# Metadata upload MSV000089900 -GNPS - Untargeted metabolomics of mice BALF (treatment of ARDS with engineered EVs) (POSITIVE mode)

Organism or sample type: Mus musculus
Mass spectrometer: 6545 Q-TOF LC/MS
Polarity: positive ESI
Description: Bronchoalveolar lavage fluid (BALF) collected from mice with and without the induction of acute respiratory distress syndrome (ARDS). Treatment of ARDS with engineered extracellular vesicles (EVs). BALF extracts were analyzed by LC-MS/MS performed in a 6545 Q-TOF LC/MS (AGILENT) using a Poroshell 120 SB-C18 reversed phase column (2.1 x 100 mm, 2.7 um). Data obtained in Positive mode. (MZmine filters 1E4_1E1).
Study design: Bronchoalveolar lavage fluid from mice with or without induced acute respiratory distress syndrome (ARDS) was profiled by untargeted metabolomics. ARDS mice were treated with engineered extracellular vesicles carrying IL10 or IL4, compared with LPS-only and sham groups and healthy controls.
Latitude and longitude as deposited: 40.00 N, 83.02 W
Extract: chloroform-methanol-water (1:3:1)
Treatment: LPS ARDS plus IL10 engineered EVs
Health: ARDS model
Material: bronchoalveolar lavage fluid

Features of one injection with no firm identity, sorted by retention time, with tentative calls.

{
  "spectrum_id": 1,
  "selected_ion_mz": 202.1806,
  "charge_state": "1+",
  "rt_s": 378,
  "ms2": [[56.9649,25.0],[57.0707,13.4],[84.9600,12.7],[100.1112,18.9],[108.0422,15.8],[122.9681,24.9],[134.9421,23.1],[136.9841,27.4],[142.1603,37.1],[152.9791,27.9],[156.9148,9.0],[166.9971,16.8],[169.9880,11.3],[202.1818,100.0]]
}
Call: The ion is C11H24NO2+.

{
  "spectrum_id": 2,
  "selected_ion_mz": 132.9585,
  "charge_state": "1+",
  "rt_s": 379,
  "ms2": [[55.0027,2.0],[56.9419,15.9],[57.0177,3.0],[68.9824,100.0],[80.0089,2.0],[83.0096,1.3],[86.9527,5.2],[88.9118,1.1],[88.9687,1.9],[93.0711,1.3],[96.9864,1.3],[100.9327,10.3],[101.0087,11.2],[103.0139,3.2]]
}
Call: Likely inorganic or metal-containing ion. Confidence 0.80.

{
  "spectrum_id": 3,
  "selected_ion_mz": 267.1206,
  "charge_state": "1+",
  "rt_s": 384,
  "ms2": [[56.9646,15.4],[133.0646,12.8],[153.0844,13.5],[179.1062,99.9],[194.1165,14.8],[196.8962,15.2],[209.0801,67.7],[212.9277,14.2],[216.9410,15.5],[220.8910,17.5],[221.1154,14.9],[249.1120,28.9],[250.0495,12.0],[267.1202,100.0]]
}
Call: Ion formula probably C12H20NaO5+.

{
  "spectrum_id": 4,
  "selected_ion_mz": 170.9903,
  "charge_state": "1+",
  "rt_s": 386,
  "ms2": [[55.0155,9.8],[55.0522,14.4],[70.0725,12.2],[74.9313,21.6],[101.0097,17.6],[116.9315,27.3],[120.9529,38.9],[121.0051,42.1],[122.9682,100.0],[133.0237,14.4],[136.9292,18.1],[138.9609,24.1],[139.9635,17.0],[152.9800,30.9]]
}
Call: Likely inorganic or metal-containing ion. Confidence 0.80.

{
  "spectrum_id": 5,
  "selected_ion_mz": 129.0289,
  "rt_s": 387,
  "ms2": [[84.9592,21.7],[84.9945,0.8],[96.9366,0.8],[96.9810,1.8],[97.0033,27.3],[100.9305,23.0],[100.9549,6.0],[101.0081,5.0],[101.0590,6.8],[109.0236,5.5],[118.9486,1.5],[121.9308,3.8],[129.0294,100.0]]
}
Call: Likely inorganic or metal-containing ion. Confidence 0.80.

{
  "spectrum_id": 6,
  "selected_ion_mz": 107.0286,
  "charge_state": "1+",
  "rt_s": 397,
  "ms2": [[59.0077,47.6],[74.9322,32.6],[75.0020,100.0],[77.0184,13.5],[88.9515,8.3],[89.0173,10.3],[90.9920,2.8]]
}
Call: Mass differences fit H2O to 89.0173, CH2O to 77.0184, CH4O to 75.0020.

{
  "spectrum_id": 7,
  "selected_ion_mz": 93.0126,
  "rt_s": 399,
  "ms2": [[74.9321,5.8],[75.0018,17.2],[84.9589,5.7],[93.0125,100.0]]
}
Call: Likely formula CH4N2OS ([M+H]+, ion CH5N2OS+). A better scan would help confirm this. Confidence 0.76.
Chance of each structure for CH4N2OS [M+H]+: hydroxythiourea, NC(=S)NO: 0.09; diazenyl-methyl-oxidosulfanium, C[S+]([O-])N=N: 0.06; hydroxy (1E)-N-aminomethanimidothioate, NN=CSO: 0.03; hydroxy carbamimidothioate, N=C(N)SO: 0.03; not listed: 0.79

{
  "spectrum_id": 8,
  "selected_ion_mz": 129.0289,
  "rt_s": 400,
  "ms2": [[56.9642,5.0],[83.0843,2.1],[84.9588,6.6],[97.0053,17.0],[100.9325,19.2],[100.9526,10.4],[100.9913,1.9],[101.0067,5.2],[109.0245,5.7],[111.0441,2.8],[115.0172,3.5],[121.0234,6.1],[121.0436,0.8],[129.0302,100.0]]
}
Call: Likely inorganic or metal-containing ion. A better scan would help confirm this. Confidence 0.71.

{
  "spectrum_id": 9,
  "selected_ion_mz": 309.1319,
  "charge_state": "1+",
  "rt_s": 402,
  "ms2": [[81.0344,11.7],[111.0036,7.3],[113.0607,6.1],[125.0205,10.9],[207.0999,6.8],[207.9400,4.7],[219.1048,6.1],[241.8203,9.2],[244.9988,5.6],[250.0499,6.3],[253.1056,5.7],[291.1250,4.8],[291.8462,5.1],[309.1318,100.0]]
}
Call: Ion formula probably C14H22NaO6+.

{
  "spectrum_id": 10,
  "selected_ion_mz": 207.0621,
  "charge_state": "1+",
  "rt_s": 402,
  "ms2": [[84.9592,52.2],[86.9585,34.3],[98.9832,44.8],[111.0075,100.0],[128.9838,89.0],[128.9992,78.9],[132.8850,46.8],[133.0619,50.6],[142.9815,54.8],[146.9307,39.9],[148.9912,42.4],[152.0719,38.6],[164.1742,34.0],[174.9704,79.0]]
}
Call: Mass differences fit C2H2O3 to 133.0619.

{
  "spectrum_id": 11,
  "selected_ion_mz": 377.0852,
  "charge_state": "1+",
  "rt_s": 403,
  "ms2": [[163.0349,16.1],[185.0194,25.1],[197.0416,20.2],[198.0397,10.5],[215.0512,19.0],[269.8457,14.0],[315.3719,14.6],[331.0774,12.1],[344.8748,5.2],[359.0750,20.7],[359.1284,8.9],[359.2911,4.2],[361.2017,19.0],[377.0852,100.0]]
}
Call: The ion is C16H18NaO9+.

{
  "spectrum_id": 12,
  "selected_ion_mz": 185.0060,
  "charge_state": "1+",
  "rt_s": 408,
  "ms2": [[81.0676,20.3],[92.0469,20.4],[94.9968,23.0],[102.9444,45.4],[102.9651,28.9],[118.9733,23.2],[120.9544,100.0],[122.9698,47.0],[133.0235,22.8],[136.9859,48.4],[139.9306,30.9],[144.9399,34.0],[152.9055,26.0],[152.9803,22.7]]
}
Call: Likely inorganic or metal-containing ion. A better scan would help confirm this. Confidence 0.78.

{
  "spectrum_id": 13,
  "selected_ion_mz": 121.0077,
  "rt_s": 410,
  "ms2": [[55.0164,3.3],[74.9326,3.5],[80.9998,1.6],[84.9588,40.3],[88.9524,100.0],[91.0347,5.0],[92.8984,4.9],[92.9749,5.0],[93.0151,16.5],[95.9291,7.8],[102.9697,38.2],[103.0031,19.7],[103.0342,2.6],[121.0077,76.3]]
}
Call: Likely inorganic or metal-containing ion. Confidence 0.80.

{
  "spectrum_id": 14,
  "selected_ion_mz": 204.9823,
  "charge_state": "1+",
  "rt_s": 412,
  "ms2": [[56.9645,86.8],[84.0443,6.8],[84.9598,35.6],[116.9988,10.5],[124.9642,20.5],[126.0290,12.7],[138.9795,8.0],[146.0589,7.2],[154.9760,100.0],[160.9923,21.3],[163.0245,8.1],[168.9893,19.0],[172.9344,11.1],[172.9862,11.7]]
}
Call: Likely inorganic or metal-containing ion. Confidence 0.80.

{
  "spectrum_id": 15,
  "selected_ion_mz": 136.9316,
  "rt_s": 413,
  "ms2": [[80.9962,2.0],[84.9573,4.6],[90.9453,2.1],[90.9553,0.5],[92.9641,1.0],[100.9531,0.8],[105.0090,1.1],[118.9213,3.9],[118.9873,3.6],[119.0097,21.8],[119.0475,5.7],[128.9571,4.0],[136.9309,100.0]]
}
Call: Likely inorganic or metal-containing ion. Confidence 0.80.

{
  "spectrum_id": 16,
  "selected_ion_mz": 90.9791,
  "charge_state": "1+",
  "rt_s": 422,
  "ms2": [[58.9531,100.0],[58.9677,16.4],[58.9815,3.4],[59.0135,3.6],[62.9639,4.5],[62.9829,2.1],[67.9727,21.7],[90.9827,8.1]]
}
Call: Likely inorganic or metal-containing ion. Confidence 0.80.

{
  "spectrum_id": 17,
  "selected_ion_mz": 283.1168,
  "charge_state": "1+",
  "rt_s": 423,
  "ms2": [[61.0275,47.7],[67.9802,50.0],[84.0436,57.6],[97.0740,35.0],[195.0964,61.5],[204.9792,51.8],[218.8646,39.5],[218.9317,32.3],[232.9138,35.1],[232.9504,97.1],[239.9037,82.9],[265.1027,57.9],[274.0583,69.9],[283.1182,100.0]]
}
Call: No annotation.

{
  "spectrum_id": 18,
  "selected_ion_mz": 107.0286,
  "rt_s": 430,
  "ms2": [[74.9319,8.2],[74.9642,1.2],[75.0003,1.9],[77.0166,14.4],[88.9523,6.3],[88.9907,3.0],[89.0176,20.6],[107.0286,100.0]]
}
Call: Mass differences fit H2O to 89.0176, CH2O to 77.0166.

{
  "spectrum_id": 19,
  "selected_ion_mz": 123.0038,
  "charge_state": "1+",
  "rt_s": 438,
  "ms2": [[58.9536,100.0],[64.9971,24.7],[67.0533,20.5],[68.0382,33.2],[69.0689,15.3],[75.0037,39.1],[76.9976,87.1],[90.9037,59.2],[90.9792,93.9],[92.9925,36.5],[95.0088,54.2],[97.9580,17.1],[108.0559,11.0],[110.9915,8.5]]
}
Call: Likely inorganic or metal-containing ion. A better scan would help confirm this. Confidence 0.67.

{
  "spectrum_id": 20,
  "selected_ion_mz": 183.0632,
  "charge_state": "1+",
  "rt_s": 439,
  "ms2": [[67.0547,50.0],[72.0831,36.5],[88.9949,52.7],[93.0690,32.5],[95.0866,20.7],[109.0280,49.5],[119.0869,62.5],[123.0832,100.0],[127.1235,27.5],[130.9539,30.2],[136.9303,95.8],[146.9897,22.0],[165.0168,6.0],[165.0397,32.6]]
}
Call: No annotation.

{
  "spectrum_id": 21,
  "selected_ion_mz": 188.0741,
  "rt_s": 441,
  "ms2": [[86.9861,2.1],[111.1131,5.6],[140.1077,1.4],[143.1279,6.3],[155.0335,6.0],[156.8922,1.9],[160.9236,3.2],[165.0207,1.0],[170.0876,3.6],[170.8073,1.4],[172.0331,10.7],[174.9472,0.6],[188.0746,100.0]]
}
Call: The ion is C8H14NO2S+. A better scan would help confirm this.

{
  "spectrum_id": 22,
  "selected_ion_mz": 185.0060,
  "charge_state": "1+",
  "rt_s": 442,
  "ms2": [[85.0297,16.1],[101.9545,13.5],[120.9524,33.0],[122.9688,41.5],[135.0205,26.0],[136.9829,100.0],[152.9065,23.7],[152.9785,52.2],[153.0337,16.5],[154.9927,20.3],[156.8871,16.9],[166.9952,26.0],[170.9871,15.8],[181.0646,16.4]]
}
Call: Likely inorganic or metal-containing ion. A better scan would help confirm this. Confidence 0.78.

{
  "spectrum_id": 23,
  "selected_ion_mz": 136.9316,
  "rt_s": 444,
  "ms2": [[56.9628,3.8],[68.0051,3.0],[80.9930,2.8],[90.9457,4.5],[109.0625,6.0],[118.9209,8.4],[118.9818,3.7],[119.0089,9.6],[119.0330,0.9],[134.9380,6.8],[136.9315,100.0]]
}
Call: Likely inorganic or metal-containing ion. A better scan would help confirm this. Confidence 0.69.

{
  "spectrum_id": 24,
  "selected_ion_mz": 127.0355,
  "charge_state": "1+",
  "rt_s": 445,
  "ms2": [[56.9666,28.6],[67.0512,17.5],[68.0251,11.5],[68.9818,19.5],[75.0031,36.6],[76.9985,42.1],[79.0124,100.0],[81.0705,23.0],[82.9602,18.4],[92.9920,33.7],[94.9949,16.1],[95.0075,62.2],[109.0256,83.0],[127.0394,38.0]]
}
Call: Likely magnesium adduct ion: MgC3H7N2O2+. A better scan would help confirm this. Confidence 0.62.

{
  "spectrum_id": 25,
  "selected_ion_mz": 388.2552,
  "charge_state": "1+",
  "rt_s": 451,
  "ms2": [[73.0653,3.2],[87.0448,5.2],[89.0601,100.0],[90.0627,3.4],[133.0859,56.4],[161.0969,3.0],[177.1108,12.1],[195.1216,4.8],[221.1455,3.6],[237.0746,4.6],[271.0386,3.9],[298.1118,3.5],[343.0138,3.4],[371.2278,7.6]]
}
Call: [M+NH4]+ of C16H34O9, probably Octaethylene glycol, OCCOCCOCCOCCOCCOCCOCCOCCO. Class: Organooxygen compounds. Confidence 0.86.
Chance of each structure for C16H34O9 [M+NH4]+: Octaethylene glycol, OCCOCCOCCOCCOCCOCCOCCOCCO: 0.86; not listed: 0.14
Peak formulas, by exact mass: m/z 371.2278 C16H35O9+; m/z 195.1216 C8H19O5+; m/z 133.0859 C6H13O3+; m/z 89.0601 C4H9O2+; m/z 87.0448 C4H7O2+

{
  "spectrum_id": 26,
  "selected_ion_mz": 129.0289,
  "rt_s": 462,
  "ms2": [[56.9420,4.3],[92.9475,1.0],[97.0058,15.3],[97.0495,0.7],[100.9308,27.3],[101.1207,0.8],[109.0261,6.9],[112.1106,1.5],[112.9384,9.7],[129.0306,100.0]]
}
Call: Likely inorganic or metal-containing ion. A better scan would help confirm this. Confidence 0.73.

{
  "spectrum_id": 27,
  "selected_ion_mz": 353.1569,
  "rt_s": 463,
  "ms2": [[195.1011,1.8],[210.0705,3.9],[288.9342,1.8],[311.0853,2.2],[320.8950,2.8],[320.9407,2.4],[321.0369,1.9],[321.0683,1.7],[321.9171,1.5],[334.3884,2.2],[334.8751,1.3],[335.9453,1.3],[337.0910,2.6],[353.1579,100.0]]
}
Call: Ion formula probably C16H26NaO7+. A better scan would help confirm this.

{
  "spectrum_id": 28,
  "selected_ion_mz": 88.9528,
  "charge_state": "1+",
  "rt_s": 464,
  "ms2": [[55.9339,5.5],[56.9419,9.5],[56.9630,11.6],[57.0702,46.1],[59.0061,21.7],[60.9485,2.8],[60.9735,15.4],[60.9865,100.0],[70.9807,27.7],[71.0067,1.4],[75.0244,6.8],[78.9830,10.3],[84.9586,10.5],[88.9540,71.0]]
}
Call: Likely inorganic or metal-containing ion. Confidence 0.80.

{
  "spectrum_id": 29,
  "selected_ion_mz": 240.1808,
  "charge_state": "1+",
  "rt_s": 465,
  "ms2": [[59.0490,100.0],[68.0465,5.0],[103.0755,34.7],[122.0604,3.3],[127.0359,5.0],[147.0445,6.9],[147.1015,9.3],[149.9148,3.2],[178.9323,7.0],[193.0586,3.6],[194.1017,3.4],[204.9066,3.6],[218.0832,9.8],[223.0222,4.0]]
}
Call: Tetraglyme, COCCOCCOCCOCCOC; C10H22O5, [M+NH4]+. No standard was run. A better scan would help confirm this. Confidence 0.92.
Chance of each structure for C10H22O5 [M+NH4]+: Tetraglyme, COCCOCCOCCOCCOC: 0.92; not listed: 0.08
Peak formulas, by exact mass: m/z 147.1015 C7H15O3+; m/z 103.0755 C5H11O2+; m/z 59.0490 C3H7O+
